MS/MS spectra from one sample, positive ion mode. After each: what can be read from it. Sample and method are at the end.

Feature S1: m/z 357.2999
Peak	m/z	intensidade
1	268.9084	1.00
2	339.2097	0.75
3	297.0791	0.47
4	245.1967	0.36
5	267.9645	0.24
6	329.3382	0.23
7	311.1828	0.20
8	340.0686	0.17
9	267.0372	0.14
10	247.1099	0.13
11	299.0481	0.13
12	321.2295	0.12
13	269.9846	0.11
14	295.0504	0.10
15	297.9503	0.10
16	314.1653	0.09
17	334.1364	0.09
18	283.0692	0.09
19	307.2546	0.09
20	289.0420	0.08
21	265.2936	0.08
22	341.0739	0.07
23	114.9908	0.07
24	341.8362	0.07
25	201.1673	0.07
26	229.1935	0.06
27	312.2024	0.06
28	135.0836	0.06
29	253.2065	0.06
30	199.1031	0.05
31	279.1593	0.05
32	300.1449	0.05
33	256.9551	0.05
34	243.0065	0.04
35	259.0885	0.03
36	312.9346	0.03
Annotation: Tentative composition C21H41O4+. A better scan would help confirm this. RT 88.9 min.

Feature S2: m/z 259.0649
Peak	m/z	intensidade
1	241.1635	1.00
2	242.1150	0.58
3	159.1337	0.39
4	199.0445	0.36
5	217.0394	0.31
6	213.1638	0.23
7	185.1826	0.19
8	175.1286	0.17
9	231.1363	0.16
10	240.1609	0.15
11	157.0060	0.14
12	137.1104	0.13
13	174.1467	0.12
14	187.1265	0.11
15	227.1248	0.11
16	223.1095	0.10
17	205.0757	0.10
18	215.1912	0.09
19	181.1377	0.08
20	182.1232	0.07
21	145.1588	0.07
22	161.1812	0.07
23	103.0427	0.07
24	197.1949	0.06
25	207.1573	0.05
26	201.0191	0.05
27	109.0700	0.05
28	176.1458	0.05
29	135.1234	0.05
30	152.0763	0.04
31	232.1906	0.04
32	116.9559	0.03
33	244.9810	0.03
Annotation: Precursor loses C2H4O2 to 199.0445. RT 88.8 min.

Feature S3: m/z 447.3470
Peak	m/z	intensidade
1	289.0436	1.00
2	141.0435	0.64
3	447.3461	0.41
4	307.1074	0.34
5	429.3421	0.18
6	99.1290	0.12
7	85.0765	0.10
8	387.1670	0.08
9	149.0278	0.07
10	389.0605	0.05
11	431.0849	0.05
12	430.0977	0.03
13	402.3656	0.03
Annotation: Tentative composition C28H47O4+. Some main peaks are unassigned, so the spectrum may be mixed. RT 87.1 min.

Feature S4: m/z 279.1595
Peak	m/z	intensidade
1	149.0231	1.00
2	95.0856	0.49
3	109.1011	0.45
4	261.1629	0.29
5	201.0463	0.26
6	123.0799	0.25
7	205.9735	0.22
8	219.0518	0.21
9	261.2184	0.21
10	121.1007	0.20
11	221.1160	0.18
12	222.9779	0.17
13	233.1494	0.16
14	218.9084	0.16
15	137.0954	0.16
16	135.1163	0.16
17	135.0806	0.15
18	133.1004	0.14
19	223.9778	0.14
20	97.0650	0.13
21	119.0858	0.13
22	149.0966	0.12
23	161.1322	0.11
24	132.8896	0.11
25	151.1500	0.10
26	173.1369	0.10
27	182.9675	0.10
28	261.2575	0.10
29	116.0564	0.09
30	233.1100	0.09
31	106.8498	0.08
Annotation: Tentatively Dibutyl phthalate, CCCCOC(=O)c1ccccc1C(=O)OCCCC or a related isomer (C16H22O4, [M+H]+). Likely class: Benzene and substituted derivatives. RT 89.0 min.
Structure candidates for C16H22O4 [M+H]+, most likely first: Dibutyl phthalate, CCCCOC(=O)c1ccccc1C(=O)OCCCC 0.07; Octyl hydrogen phthalate, CCCCCCCCOC(=O)c1ccccc1C(=O)O 0.03; other 0.90
Peak formulas, by exact mass: 161.1322 = C12H17+; 149.0966 = C10H13O+; 149.0231 = C8H5O3+; 137.0954 = C9H13O+; 135.1163 = C10H15+; 135.0806 = C9H11O+; 133.1004 = C10H13+; 123.0799 = C8H11O+; 121.1007 = C9H13+; 119.0858 = C9H11+; 109.1011 = C8H13+; 97.0650 = C6H9O+; 95.0856 = C7H11+

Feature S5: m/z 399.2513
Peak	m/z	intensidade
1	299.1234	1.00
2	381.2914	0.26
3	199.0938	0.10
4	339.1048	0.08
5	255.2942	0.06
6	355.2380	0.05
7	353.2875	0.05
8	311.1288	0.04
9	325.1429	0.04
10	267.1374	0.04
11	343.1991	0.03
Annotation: Ion formula C18H40O7P+; adduct and structure open. A better scan would help confirm this. RT 88.6 min.

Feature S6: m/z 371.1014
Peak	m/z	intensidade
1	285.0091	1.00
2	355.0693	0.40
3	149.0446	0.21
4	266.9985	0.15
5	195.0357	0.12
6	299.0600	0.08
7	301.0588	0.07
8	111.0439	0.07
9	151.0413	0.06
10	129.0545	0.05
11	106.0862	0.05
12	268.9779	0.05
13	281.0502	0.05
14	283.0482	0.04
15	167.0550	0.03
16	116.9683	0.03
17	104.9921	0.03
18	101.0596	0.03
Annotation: Low-mass fragments fit 129.0545 C6H9O3+, 111.0439 C6H7O2+, 106.0862 C4H12NO2+. RT 88.9 min.

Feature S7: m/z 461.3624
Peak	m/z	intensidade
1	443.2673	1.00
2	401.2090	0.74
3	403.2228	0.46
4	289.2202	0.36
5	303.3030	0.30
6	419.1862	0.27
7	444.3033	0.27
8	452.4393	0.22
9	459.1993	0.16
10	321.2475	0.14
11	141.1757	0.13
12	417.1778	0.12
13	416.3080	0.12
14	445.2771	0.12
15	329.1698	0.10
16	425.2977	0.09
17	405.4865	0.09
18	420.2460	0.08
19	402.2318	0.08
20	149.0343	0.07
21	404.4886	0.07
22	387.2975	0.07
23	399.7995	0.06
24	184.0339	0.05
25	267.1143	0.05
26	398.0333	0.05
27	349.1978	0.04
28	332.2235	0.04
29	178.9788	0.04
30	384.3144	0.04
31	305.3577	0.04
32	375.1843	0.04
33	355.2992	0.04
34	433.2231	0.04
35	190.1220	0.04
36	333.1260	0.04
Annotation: Tentative composition C29H49O4+. Some main peaks are unassigned, so the spectrum may be mixed. RT 88.3 min.

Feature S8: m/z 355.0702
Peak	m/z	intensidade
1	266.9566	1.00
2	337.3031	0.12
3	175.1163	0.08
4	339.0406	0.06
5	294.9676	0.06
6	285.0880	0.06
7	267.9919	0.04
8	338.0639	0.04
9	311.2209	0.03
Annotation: Likely siloxane background ion. A better scan would help confirm this. RT 88.1 min.

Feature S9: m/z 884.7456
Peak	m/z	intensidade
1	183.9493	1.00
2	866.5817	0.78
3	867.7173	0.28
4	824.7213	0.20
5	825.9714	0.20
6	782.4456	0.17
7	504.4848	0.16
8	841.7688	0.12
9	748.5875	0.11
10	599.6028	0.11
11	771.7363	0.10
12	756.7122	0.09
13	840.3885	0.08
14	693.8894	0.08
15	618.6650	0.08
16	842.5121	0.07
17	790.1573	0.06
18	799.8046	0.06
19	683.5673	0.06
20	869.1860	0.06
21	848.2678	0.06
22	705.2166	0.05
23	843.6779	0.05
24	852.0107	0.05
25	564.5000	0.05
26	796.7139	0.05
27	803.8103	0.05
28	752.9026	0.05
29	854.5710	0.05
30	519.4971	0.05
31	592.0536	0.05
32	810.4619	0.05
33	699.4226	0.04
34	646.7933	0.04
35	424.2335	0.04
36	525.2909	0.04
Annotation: Precursor loses NH3 to 867.7173, C2H4O2 to 824.7213. RT 88.4 min.

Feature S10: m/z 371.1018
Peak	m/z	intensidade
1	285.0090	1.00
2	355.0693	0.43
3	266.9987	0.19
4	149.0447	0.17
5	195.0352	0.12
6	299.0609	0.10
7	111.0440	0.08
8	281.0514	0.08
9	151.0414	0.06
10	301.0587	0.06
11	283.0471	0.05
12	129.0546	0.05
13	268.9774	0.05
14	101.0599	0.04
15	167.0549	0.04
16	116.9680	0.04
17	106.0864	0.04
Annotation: Low-mass fragments fit 129.0546 C6H9O3+, 111.0440 C6H7O2+. RT 87.8 min.

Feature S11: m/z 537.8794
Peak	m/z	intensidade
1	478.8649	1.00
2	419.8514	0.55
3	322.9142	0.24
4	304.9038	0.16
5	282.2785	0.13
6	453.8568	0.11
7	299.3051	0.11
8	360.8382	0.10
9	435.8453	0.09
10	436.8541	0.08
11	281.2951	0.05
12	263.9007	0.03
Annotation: Likely inorganic or metal-containing ion. RT 87.1 min.

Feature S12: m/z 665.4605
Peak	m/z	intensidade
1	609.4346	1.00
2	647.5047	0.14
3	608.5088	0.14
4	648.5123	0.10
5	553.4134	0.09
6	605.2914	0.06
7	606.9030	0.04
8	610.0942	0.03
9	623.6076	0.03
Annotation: Tentative composition C42H64O4P+. The selected precursor is its M+2 isotope peak. RT 88.0 min.

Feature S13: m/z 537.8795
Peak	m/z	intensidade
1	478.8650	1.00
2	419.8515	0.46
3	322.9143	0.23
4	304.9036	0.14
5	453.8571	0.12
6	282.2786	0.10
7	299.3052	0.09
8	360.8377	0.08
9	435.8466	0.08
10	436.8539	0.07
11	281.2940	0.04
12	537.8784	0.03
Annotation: Likely inorganic or metal-containing ion. RT 88.1 min.

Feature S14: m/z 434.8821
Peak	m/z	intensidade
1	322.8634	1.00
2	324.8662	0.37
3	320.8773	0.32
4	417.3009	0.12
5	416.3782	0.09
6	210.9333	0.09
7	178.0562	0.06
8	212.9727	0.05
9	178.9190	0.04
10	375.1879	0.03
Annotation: Likely inorganic or metal-containing ion. RT 88.4 min.

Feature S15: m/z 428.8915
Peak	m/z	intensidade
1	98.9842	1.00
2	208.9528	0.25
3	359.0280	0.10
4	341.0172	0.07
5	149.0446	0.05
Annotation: Likely Tris(1,3-dichloro-2-propyl) phosphate, O=P(OC(CCl)CCl)(OC(CCl)CCl)OC(CCl)CCl or a close isomer (C9H15Cl6O4P, [M+H]+). Likely class: Organic phosphoric acids and derivatives. RT 88.1 min.
Structure candidates for C9H15Cl6O4P [M+H]+, most likely first: Tris(1,3-dichloro-2-propyl) phosphate, O=P(OC(CCl)CCl)(OC(CCl)CCl)OC(CCl)CCl 0.40; other 0.60
Peak formulas, by exact mass: 208.9528 = C3H8Cl2O4P+

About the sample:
Organism: Homo sapiens
Instrument: LTQ Orbitrap Velos
Sample: strain: Calu-3; method: lipidomics LC-MS/MS, positive mode, C18 column, LTQ Orbitrap Velos; material: cultured lung cells, lipid extract; treatment: mock infection; extract: MPLEx chloroform/methanol, organic phase (lipids); time: 0 h
Data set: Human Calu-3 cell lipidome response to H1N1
Tags: omics, lipidomics, H7N9
Repository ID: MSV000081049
